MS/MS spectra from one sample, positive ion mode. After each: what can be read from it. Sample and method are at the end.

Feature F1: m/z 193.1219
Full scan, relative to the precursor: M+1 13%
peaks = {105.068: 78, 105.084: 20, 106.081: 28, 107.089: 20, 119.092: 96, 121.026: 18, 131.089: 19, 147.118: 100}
Best ion formula, uncertain: C12H17O2+. Some main peaks are unassigned, so the spectrum may be mixed. Retention 30 s. CE 20.

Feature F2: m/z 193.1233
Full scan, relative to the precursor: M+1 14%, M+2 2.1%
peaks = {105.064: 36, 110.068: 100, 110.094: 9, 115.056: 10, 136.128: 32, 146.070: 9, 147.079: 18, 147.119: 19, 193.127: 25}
Precursor loses CH2O2 to 147.119. Retention 31 s. CE 20.

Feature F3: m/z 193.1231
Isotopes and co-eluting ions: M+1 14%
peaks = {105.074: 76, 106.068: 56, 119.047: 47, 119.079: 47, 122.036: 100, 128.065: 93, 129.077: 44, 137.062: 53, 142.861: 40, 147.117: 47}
Best ion formula, uncertain: C12H17O2+. The call may need more than this one scan. Some main peaks are unassigned, so the spectrum may be mixed. Retention 32 s. CE 20.

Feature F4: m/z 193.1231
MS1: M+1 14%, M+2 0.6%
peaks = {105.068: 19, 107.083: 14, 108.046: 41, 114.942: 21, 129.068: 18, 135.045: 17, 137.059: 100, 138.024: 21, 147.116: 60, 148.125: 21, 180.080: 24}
Best ion formula, uncertain: C12H17O2+. The call may need more than this one scan. Retention 35 s. CE 20.
Chance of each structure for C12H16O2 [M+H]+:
  0.36 Senkyunolide A, CCCCC1OC(=O)C2=C1CCC=C2
  0.64 not listed
Annotated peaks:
  105.068 = C8H9+
  135.045 = C8H7O2+
  137.059 = C8H9O2+
  147.116 = C11H15+

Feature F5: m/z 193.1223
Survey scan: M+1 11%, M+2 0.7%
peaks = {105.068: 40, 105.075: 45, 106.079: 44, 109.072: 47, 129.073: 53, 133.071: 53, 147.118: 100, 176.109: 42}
Best ion formula, uncertain: C12H17O2+. Some main peaks are unassigned, so the spectrum may be mixed. Retention 36 s. CE 20.

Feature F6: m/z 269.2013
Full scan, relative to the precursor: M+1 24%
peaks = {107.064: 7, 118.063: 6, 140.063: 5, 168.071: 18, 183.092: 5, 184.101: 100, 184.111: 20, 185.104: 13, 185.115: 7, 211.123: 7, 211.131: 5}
[M+H]+ of C18H24N2; best candidate, uncertain: 6PPD, CC(C)CC(C)Nc1ccc(Nc2ccccc2)cc1. Class: Organonitrogen compounds. Retention 36 s. CE 20.
Chance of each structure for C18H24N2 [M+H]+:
  0.56 6PPD, CC(C)CC(C)Nc1ccc(Nc2ccccc2)cc1
  0.25 N-(4-Methylpentan-2-yl)-N-phenylbenzene-1,4-diamine, CC(C)CC(C)N(c1ccccc1)c1ccc(N)cc1
  0.19 not listed
Annotated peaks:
  183.092 = C12H11N2+
  184.111 = C13H14N+
  211.123 = C14H15N2+

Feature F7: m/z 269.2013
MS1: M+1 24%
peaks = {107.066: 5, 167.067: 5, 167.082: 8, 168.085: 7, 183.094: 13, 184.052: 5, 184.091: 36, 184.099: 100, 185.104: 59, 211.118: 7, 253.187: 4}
6PPD, CC(C)CC(C)Nc1ccc(Nc2ccccc2)cc1; C18H24N2, [M+H]+. No standard was run. Class: Organonitrogen compounds. A better scan would help confirm this. Retention 36 s. CE 20.
Chance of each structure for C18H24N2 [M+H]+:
  0.93 6PPD, CC(C)CC(C)Nc1ccc(Nc2ccccc2)cc1
  0.07 not listed
Annotated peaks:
  183.094 = C12H11N2+

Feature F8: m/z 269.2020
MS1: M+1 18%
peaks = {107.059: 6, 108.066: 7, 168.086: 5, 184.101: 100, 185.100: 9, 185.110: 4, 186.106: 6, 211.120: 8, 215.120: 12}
6PPD, CC(C)CC(C)Nc1ccc(Nc2ccccc2)cc1; C18H24N2, [M+H]+. No standard was run. Class: Organonitrogen compounds. A better scan would help confirm this. Retention 37 s. CE 20.
Chance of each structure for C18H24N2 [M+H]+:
  0.93 6PPD, CC(C)CC(C)Nc1ccc(Nc2ccccc2)cc1
  0.07 not listed
Annotated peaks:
  107.059 = C6H7N2+

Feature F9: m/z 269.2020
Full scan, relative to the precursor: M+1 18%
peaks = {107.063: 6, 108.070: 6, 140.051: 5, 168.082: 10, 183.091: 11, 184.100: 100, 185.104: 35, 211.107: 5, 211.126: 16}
6PPD, CC(C)CC(C)Nc1ccc(Nc2ccccc2)cc1; C18H24N2, [M+H]+. No standard was run. Class: Organonitrogen compounds. A better scan would help confirm this. Retention 37 s. CE 20.
Chance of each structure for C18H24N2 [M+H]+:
  0.93 6PPD, CC(C)CC(C)Nc1ccc(Nc2ccccc2)cc1
  0.07 not listed
Annotated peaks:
  140.051 = C10H6N+
  168.082 = C12H10N+
  183.091 = C12H11N2+

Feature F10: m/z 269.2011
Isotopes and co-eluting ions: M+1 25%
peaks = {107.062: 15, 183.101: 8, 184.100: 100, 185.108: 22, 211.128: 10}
6PPD, CC(C)CC(C)Nc1ccc(Nc2ccccc2)cc1; C18H24N2, [M+H]+. No standard was run. Class: Organonitrogen compounds. A better scan would help confirm this. Retention 37 s. CE 20.
Chance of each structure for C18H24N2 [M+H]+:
  0.93 6PPD, CC(C)CC(C)Nc1ccc(Nc2ccccc2)cc1
  0.07 not listed
Annotated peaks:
  107.062 = C6H7N2+
  185.108 = C12H13N2+

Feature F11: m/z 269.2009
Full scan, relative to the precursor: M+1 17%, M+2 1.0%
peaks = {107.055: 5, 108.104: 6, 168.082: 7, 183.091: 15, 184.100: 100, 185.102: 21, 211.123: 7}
6PPD, CC(C)CC(C)Nc1ccc(Nc2ccccc2)cc1; C18H24N2, [M+H]+. No standard was run. Class: Organonitrogen compounds. A better scan would help confirm this. Retention 38 s. CE 20.
Chance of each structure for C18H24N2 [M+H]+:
  0.93 6PPD, CC(C)CC(C)Nc1ccc(Nc2ccccc2)cc1
  0.07 not listed
Annotated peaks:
  168.082 = C12H10N+
  183.091 = C12H11N2+
  211.123 = C14H15N2+ from *C(C)Nc1ccc(Nc2ccccc2)cc1

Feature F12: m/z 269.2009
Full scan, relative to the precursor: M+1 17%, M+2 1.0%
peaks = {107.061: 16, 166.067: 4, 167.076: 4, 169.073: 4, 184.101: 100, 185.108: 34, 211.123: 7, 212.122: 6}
6PPD, CC(C)CC(C)Nc1ccc(Nc2ccccc2)cc1; C18H24N2, [M+H]+. No standard was run. Class: Organonitrogen compounds. A better scan would help confirm this. Retention 38 s. CE 20.
Chance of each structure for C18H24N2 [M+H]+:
  0.93 6PPD, CC(C)CC(C)Nc1ccc(Nc2ccccc2)cc1
  0.07 not listed
Annotated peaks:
  107.061 = C6H7N2+
  185.108 = C12H13N2+
  211.123 = C14H15N2+ from *C(C)Nc1ccc(Nc2ccccc2)cc1

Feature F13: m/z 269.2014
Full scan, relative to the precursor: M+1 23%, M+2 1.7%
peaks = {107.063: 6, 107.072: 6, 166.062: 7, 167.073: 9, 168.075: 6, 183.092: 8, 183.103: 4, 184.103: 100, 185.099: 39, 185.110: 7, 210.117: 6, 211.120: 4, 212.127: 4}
The ion is C18H25N2+. A better scan would help confirm this. Some main peaks are unassigned, so the spectrum may be mixed. Retention 39 s. CE 20.

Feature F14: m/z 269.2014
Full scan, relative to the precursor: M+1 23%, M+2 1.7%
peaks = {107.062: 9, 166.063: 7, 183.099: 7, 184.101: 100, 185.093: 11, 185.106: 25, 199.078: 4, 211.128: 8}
6PPD, CC(C)CC(C)Nc1ccc(Nc2ccccc2)cc1; C18H24N2, [M+H]+. No standard was run. Class: Organonitrogen compounds. A better scan would help confirm this. Retention 39 s. CE 20.
Chance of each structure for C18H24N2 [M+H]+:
  0.93 6PPD, CC(C)CC(C)Nc1ccc(Nc2ccccc2)cc1
  0.07 not listed
Annotated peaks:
  107.062 = C6H7N2+

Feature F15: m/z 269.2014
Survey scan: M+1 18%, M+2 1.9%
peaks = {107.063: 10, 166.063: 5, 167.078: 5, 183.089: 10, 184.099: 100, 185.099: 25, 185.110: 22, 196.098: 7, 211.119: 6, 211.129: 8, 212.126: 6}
6PPD, CC(C)CC(C)Nc1ccc(Nc2ccccc2)cc1; C18H24N2, [M+H]+. No standard was run. Class: Organonitrogen compounds. A better scan would help confirm this. Retention 40 s. CE 20.
Chance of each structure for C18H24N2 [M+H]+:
  0.93 6PPD, CC(C)CC(C)Nc1ccc(Nc2ccccc2)cc1
  0.07 not listed

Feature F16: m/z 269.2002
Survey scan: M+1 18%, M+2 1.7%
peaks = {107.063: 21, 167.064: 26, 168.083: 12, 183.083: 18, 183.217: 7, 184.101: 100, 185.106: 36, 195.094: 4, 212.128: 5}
6PPD, CC(C)CC(C)Nc1ccc(Nc2ccccc2)cc1; C18H24N2, [M+H]+. No standard was run. Class: Organonitrogen compounds. A better scan would help confirm this. Retention 40 s. CE 20.
Chance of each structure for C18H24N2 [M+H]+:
  0.93 6PPD, CC(C)CC(C)Nc1ccc(Nc2ccccc2)cc1
  0.07 not listed

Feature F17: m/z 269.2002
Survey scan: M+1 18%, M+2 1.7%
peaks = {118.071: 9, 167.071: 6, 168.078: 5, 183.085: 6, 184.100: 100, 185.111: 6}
6PPD, CC(C)CC(C)Nc1ccc(Nc2ccccc2)cc1; C18H24N2, [M+H]+. No standard was run. Class: Organonitrogen compounds. A better scan would help confirm this. Retention 40 s. CE 20.
Chance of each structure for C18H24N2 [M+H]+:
  0.93 6PPD, CC(C)CC(C)Nc1ccc(Nc2ccccc2)cc1
  0.07 not listed

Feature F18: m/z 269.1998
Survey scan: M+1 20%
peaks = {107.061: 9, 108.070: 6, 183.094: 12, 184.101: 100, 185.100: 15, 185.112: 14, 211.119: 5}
6PPD, CC(C)CC(C)Nc1ccc(Nc2ccccc2)cc1; C18H24N2, [M+H]+. No standard was run. Class: Organonitrogen compounds. A better scan would help confirm this. Retention 41 s. CE 20.
Chance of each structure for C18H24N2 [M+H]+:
  0.93 6PPD, CC(C)CC(C)Nc1ccc(Nc2ccccc2)cc1
  0.07 not listed
Annotated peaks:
  107.061 = C6H7N2+

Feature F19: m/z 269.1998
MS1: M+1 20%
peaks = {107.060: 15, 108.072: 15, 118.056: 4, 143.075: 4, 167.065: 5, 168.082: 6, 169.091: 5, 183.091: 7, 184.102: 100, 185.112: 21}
6PPD, CC(C)CC(C)Nc1ccc(Nc2ccccc2)cc1; C18H24N2, [M+H]+. No standard was run. Class: Organonitrogen compounds. A better scan would help confirm this. Retention 41 s. CE 20.
Chance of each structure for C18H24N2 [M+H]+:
  0.93 6PPD, CC(C)CC(C)Nc1ccc(Nc2ccccc2)cc1
  0.07 not listed
Annotated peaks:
  107.060 = C6H7N2+
  168.082 = C12H10N+
  183.091 = C12H11N2+

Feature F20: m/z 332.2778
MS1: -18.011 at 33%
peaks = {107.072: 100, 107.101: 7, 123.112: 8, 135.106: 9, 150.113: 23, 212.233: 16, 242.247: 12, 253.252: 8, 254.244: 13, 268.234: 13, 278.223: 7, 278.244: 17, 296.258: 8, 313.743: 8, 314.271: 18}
Best ion formula, uncertain: C18H38NO4+. Retention 76 s. CE 20.
Chance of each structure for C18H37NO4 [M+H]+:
  0.10 CCCCCCCCCCCCC(O)C1NC(CO)C(O)C1O
  0.05 batzellaside A, CCCCCCCCCCC(O)CC1CC(O)C(O)C(CO)N1
  0.04 Simplifungin, CCCCCCC(O)CCCCCCCCC(O)C(N)C(=O)O
  0.81 not listed
Annotated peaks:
  107.072 = C4H11O3+
  150.113 = C6H16NO3+
  242.247 = C15H32NO+
  253.252 = C17H33O+
  296.258 = C18H34NO2+
  314.271 = C18H36NO3+

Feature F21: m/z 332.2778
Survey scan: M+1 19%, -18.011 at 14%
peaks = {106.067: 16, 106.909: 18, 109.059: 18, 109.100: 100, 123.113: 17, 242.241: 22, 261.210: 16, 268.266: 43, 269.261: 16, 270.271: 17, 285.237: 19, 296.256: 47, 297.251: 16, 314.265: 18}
Best ion formula, uncertain: C18H38NO4+. Retention 79 s. CE 20.
Annotated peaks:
  106.067 = C7H8N+
  109.100 = C8H13+
  268.266 = C17H34NO+
  296.256 = C18H34NO2+

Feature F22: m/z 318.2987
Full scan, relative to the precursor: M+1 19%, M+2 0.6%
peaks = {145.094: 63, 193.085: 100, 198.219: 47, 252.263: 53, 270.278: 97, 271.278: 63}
Best ion formula, uncertain: C18H40NO3+. Some main peaks are unassigned, so the spectrum may be mixed. Retention 92 s. CE 20.

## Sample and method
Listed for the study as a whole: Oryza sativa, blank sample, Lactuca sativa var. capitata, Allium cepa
MS platform: Waters Xevo G2 Q-Tof
Run details: growth med: soil (promix and vermiculite); organism: Allium tuberosum; tissue: leaf, stem
Title: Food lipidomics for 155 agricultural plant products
